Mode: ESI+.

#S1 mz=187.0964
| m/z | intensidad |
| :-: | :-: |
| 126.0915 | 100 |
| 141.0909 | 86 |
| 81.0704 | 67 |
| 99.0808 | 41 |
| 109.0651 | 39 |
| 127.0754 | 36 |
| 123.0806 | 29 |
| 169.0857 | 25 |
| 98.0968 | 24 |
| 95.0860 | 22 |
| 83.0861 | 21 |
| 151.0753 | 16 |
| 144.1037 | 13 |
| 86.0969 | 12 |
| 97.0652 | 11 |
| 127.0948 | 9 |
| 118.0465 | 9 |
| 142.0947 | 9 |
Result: Losses from the precursor: H2O to 169.0857, 2 H2O to 151.0753, CH2O2 to 141.0909, C2H4O2 to 127.0754. Small ions: 127.0754 C7H11O2+, 126.0915 C7H12NO+, 109.0651 C7H9O+, 99.0808 C6H11O+, 97.0652 C6H9O+, 95.0860 C7H11+, 83.0861 C6H11+, 81.0704 C6H9+. tR 53 s.

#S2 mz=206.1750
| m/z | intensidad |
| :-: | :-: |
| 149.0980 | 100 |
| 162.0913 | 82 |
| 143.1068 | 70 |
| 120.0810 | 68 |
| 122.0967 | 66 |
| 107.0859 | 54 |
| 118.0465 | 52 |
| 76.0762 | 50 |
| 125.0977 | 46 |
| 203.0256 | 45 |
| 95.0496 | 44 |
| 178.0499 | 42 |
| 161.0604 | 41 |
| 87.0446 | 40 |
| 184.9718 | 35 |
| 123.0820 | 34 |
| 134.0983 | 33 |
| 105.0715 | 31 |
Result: Ion formula probably C10H24NO3+. A better scan would help confirm this. Much of the strong signal is not assigned to this ion. tR 54 s.

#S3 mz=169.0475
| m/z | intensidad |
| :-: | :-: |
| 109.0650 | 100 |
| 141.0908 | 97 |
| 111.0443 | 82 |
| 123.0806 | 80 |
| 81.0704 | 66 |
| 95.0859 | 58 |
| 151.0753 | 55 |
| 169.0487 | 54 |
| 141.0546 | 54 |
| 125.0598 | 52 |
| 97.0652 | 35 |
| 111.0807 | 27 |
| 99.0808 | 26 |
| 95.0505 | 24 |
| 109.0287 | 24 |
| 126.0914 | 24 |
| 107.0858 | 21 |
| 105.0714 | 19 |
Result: Ion formula probably C6H10NaO4+. A better scan would help confirm this. Much of the strong signal is not assigned to this ion. tR 55 s.

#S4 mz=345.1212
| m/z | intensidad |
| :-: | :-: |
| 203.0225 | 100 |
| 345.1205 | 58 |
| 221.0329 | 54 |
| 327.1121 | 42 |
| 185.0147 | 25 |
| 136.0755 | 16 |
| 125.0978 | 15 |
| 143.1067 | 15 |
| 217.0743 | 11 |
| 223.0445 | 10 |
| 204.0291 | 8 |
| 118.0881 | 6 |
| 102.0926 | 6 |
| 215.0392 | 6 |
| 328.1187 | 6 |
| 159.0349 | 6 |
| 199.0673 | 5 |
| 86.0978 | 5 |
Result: Formula candidates: C14H22N2O6P+, score 0.62. If right, neutral C14H21N2O6P, [M+H]+. Assuming C14H22N2O6P+: assigned ions: 327.1121 C14H20N2O5P+, 221.0329 C6H10N2O5P+, 217.0743 C8H14N2O3P+, 203.0225 C6H8N2O4P+, 143.1067 C8H15O2+, 136.0755 C8H10NO+. Losses from the precursor: H2O to 327.1121. tR 55 s.

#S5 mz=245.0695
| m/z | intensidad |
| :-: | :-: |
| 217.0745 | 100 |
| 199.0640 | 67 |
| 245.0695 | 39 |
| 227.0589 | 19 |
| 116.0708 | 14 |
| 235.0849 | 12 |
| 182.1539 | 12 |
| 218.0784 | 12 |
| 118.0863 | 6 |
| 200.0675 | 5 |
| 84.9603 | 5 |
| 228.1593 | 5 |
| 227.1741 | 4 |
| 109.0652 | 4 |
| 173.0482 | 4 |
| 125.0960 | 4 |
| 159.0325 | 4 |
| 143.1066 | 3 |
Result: Likely metal adduct ion. A better scan would help confirm this. (p = 0.83). tR 56 s.

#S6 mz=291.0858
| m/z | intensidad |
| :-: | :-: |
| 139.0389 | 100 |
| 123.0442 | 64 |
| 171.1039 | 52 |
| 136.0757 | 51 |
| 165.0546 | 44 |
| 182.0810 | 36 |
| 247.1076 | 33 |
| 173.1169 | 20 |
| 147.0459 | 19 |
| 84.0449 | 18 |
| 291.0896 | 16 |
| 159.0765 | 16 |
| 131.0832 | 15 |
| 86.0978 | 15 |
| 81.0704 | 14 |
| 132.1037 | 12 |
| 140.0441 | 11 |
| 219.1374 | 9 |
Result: Small ions: 159.0765 C6H11N2O3+, 123.0442 C7H7O2+, 84.0449 C4H6NO+, 81.0704 C6H9+. Commonly read as 84.0449 (glutamate or glutamine fragment), though other structures fit. tR 56 s.

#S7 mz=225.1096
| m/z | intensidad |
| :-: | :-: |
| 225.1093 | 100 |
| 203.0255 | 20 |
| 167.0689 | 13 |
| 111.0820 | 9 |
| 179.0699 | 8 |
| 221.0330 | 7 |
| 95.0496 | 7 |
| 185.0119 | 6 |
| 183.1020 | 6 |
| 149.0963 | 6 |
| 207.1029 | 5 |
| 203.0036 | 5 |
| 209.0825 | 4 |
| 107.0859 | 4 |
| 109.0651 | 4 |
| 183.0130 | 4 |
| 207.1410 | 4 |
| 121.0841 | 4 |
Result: Unassigned. tR 57 s.

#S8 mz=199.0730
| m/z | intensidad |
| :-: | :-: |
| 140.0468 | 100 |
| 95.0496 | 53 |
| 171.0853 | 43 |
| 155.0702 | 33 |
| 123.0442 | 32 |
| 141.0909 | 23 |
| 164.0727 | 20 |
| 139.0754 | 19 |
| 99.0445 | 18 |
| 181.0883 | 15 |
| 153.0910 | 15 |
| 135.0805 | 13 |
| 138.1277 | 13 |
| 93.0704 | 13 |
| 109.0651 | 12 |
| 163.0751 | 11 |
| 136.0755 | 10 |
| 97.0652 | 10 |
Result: The ion is C11H12NaO2+. Another ion of the same compound would help confirm this. Much of the strong signal is not assigned to this ion. tR 57 s.

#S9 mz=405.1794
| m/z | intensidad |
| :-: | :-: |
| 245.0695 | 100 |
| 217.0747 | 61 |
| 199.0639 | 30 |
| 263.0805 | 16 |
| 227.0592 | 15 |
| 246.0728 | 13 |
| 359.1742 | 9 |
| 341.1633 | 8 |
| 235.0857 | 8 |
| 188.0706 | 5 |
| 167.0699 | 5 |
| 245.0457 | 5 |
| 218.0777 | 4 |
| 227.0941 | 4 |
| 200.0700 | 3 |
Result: Formula candidates: C16H29N4O6S+, score 0.23. tR 57 s.

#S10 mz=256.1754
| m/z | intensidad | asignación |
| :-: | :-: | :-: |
| 89.0602 | 100 | C4H9O2+ (piece *CCOCCO) |
| 239.1487 | 75 | C10H23O6+ (loss of NH3) |
| 133.0860 | 72 | C6H13O3+ (piece *CCOCCOCCO) |
| 140.0682 | 30 |  |
| 240.1576 | 12 |  |
| 215.0365 | 11 |  |
| 177.1120 | 10 | C8H17O4+ (piece *CCOCCOCCOCCO) |
| 123.1169 | 8 | C9H15+ |
| 151.0984 | 6 |  |
| 111.0806 | 6 | C7H11O+ |
| 134.0894 | 5 |  |
| 239.1265 | 5 |  |
| 195.1251 | 5 |  |
| 99.0448 | 4 | C5H7O2+ |
| 125.0960 | 4 | C8H13O+ |
| 109.0650 | 4 | C7H9O+ |
| 90.0635 | 4 |  |
| 81.0706 | 4 |  |
Result: [M+NH4]+ of C10H22O6, probably pentaethylene glycol, OCCOCCOCCOCCOCCO. Likely class: Organooxygen compounds. (p = 0.80). tR 58 s.
Ranked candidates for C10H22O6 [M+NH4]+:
  0.80 pentaethylene glycol, OCCOCCOCCOCCOCCO
  0.20 not listed

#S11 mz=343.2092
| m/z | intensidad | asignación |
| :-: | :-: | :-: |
| 183.0992 | 100 | C8H16NaO3+ |
| 203.0225 | 28 |  |
| 221.0329 | 15 |  |
| 181.0494 | 15 |  |
| 327.1144 | 12 |  |
| 184.1030 | 10 |  |
| 163.0755 | 8 | C10H11O2+ |
| 125.0963 | 8 | C8H13O+ |
| 185.0125 | 6 |  |
| 215.0396 | 6 |  |
| 136.0757 | 5 |  |
| 143.1086 | 5 |  |
| 105.0339 | 5 | C7H5O+ |
| 183.0768 | 4 |  |
| 327.1804 | 3 |  |
| 203.0885 | 3 |  |
Result: Ion formula probably C16H32NaO6+. (p = 0.85). tR 59 s.

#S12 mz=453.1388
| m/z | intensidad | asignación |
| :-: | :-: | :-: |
| 139.0389 | 100 | C7H7O3+ |
| 123.0442 | 48 | C7H7O2+ |
| 291.0859 | 31 | C15H15O6+ |
| 165.0545 | 21 | C9H9O3+ |
| 147.0442 | 13 | C9H7O2+ |
| 140.0425 | 10 |  |
| 188.0708 | 6 |  |
| 207.0650 | 6 | C11H11O4+ |
| 292.0945 | 5 |  |
| 85.0289 | 5 | C4H5O2+ |
| 227.0789 | 4 |  |
| 124.0492 | 4 |  |
| 151.0407 | 3 |  |
| 166.0603 | 3 |  |
| 140.0697 | 3 |  |
Result: Tentatively Catechin 7-O-glucopyranoside, OCC1OC(Oc2cc(O)c3c(c2)OC(c2ccc(O)c(O)c2)C(O)C3)C(O)C(O)C1O or a related isomer (C21H24O11, [M+H]+). Likely class: Flavonoids. (p = 0.50). tR 61 s.
Ranked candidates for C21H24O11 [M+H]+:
  0.50 Catechin 7-O-glucopyranoside, OCC1OC(Oc2cc(O)c3c(c2)OC(c2ccc(O)c(O)c2)C(O)C3)C(O)C(O)C1O
  0.17 Catechin-5-O-glucoside, OCC1OC(Oc2cc(O)cc3c2CC(O)C(c2ccc(O)c(O)c2)O3)C(O)C(O)C1O
  0.07 Catechin 4'-O-glucopyranoside, OCC1OC(Oc2ccc(C3Oc4cc(O)cc(O)c4CC3O)cc2O)C(O)C(O)C1O
  0.05 Catechin 3'-glucoside, OCC1OC(Oc2cc(C3Oc4cc(O)cc(O)c4CC3O)ccc2O)C(O)C(O)C1O
  0.21 not listed

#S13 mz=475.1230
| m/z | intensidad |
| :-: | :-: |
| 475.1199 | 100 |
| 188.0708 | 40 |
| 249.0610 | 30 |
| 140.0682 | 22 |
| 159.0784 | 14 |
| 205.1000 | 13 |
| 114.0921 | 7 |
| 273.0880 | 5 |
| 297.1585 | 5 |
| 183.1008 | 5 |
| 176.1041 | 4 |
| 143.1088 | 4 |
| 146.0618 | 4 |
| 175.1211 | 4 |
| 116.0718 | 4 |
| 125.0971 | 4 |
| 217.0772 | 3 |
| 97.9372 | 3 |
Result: The ion is C21H24NaO11+. Another ion of the same compound would help confirm this. tR 61 s.

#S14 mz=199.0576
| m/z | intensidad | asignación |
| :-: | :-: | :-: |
| 140.0468 | 100 | C7H8O3+• |
| 95.0496 | 30 | C6H7O+ |
| 155.0702 | 24 |  |
| 123.0442 | 19 | C7H7O2+ (loss of H5NaO3) |
| 171.0854 | 11 |  |
| 141.0521 | 9 |  |
| 181.0495 | 7 |  |
| 153.0929 | 6 |  |
| 135.0804 | 5 |  |
| 164.0726 | 5 |  |
| 139.0753 | 4 |  |
| 109.0651 | 4 |  |
| 181.0881 | 4 |  |
| 93.0713 | 4 |  |
| 99.0808 | 3 |  |
| 138.1277 | 3 |  |
| 99.0445 | 3 |  |
| 111.0807 | 3 |  |
Result: Ion formula probably C7H12NaO5+. This spectrum alone may not be enough to confirm it. (p = 0.72). tR 62 s.

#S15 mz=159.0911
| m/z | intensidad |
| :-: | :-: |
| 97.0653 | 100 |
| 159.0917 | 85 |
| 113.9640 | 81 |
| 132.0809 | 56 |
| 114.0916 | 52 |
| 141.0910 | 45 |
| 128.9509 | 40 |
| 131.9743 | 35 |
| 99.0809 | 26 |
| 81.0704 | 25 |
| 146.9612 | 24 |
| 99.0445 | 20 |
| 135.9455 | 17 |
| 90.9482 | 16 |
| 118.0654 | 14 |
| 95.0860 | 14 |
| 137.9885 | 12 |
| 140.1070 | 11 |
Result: Ion formula probably C10H11N2+. A better scan would help confirm this. Much of the strong signal is not assigned to this ion. tR 62 s.

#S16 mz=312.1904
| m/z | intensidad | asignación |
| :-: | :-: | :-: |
| 312.1914 | 100 | precursor |
| 110.0716 | 44 | C5H8N3+ |
| 266.1859 | 38 | C14H24N3O2+ (loss of CH2O2) |
| 136.0757 | 23 | C8H10NO+ |
| 156.0769 | 21 | C6H10N3O2+ |
| 183.0995 | 12 | C8H13N3O2+• |
| 114.0916 | 12 | C6H12NO+ |
| 267.0559 | 10 |  |
| 139.0504 | 10 | C6H7N2O2+ |
| 217.0752 | 10 |  |
| 104.0533 | 7 |  |
| 267.1938 | 7 | C14H25N3O2+• |
| 112.0885 | 6 |  |
| 216.0577 | 5 |  |
| 199.0665 | 5 |  |
| 151.0404 | 4 |  |
| 266.1585 | 4 |  |
| 95.0614 | 2 | C5H7N2+ |
Result: C15H26N3O4+; most likely C15H25N3O4 as [M+H]+. No structure assigned. Likely class: Carboxylic acids and derivatives. (p = 0.77). tR 62 s.

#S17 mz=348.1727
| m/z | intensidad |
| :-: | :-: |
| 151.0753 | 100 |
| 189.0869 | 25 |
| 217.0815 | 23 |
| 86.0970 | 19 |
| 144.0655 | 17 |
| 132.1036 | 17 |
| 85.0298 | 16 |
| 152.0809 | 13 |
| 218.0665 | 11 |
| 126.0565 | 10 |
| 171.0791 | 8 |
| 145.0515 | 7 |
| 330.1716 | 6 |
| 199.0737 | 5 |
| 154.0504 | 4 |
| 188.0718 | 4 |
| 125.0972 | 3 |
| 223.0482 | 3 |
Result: Small ions: 144.0655 C6H10NO3+, 86.0970 C5H12N+. Commonly read as 86.0970 (leucine or isoleucine immonium), though other structures fit. tR 63 s.

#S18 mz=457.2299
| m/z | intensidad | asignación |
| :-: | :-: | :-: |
| 229.1181 | 100 | C10H17N2O4+ |
| 183.1128 | 92 | C9H15N2O2+ |
| 140.0681 | 35 |  |
| 118.0879 | 35 |  |
| 84.0458 | 15 |  |
| 188.0711 | 14 | C11H10NO2+ |
| 184.1185 | 11 |  |
| 230.1247 | 10 |  |
| 211.1111 | 9 | C15H15O+ |
| 155.1189 | 3 |  |
Result: Tentatively Pyroglutamylvaline, CC(C)C(NC(=O)C1CCC(=O)N1)C(=O)O or a related isomer (C10H16N2O4, [2M+H]+). Likely class: Carboxylic acids and derivatives. Another ion of the same compound would help confirm this. (p = 0.51). tR 63 s.

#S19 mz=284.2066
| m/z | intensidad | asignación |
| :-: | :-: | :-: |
| 239.1488 | 100 | C10H23O6+ (loss of C2H7N) |
| 89.0602 | 54 | C4H9O2+ |
| 133.0860 | 50 | C6H13O3+ |
| 240.1521 | 14 |  |
| 177.1121 | 9 |  |
| 151.0966 | 5 | C6H15O4+ |
| 195.1227 | 4 |  |
| 134.0893 | 4 |  |
Result: [M+NH4]+ of C12H26O6; best candidate, uncertain: 3,6,9,12,15-Pentaoxaheptadecan-1-ol, CCOCCOCCOCCOCCOCCO. Likely class: Organooxygen compounds. (p = 0.55). tR 63 s.
Ranked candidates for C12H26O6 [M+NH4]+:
  0.55 3,6,9,12,15-Pentaoxaheptadecan-1-ol, CCOCCOCCOCCOCCOCCO
  0.45 not listed

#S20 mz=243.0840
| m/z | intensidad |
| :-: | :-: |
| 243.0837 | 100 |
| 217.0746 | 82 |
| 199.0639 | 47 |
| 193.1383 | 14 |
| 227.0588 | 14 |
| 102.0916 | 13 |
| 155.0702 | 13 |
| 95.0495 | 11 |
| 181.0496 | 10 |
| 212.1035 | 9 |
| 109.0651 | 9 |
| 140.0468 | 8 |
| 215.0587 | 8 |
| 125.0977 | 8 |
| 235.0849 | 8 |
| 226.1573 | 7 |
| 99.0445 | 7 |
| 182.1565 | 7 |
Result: The ion is C9H16NaO6+. Another ion of the same compound would help confirm this. Much of the strong signal is not assigned to this ion. tR 64 s.

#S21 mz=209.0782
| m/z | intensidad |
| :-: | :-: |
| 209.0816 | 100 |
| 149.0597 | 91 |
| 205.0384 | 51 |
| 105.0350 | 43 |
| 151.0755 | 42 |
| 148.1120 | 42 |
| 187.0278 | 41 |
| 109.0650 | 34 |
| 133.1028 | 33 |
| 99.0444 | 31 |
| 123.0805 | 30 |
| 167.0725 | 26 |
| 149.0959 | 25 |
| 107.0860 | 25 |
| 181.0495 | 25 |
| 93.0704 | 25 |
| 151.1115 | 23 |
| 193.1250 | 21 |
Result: Small ions: 109.0650 C7H9O+, 107.0860 C8H11+, 99.0444 C5H7O2+, 93.0704 C7H9+. tR 64 s.

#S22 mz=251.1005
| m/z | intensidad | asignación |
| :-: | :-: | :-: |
| 251.1018 | 100 | precursor |
| 235.1079 | 37 |  |
| 152.0317 | 17 | C5H7NNaO3+ (loss of C5H9NO) |
| 103.0394 | 10 | C4H7O3+ |
| 137.0769 | 10 |  |
| 121.0400 | 10 | C6H5N2O+ |
| 136.0733 | 9 | C6H11NNaO+ |
| 125.0964 | 8 | C8H13O+ |
| 89.0602 | 7 | C4H9O2+ |
| 107.0857 | 7 | C8H11+ |
| 166.0861 | 6 | C9H12NO2+ (loss of CH4NNaO2) |
| 193.0837 | 5 | C9H14NaO3+ (loss of CH2N2O) |
| 87.0451 | 4 | C4H7O2+ |
| 133.0869 | 4 | C6H13O3+ |
| 109.0657 | 4 | C7H9O+ |
| 191.0697 | 4 |  |
| 131.0713 | 4 | C6H11O3+ |
| 97.0657 | 4 | C6H9O+ |
Result: C10H16N2NaO4+; most likely C10H16N2O4 as [M+Na]+. No structure assigned. A better scan would help confirm this. (p = 0.70). tR 64 s.
Ranked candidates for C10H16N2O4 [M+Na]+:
  0.23 3-(3,6-dioxo-5-propan-2-ylpiperazin-2-yl)propanoic acid, CC(C)C1NC(=O)C(CCC(=O)O)NC1=O
  0.77 not listed

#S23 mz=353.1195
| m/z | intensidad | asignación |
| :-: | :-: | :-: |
| 353.1205 | 100 | precursor |
| 163.0389 | 82 | C9H7O3+ |
| 156.0770 | 10 |  |
| 120.0824 | 7 |  |
| 221.1682 | 7 |  |
| 110.0729 | 5 |  |
| 145.0303 | 5 |  |
| 139.1132 | 5 |  |
| 135.0452 | 4 | C8H7O2+ |
| 294.1844 | 4 |  |
| 114.0925 | 3 |  |
Result: Ion formula probably C15H22NaO8+. A better scan would help confirm this. (p = 0.68). tR 65 s.

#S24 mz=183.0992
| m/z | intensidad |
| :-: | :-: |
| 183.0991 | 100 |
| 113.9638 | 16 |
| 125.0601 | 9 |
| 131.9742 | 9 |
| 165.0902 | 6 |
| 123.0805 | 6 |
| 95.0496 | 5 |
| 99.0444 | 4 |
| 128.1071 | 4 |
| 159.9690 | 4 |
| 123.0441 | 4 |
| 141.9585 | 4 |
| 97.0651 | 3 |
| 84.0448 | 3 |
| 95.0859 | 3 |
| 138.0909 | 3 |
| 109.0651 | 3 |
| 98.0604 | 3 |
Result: The ion is C6H11N6O+. tR 65 s.

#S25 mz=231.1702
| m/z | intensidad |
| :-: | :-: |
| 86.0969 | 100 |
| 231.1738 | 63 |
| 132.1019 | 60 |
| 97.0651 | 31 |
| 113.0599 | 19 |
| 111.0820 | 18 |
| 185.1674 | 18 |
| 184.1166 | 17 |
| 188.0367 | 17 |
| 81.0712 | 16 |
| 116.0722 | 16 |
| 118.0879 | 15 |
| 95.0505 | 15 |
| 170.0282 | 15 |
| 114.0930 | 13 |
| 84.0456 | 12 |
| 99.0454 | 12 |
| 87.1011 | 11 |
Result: C11H23N2O3+; most likely C11H22N2O3 as [M+H]+. No structure assigned. tR 66 s.

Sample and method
Listed for the study as a whole: Homo sapiens, environmental samples
Mass spectrometer: Orbitrap (Q-Exactive)
Study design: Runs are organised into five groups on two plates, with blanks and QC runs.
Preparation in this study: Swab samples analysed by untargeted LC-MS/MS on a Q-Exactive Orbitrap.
Material: swab
Repository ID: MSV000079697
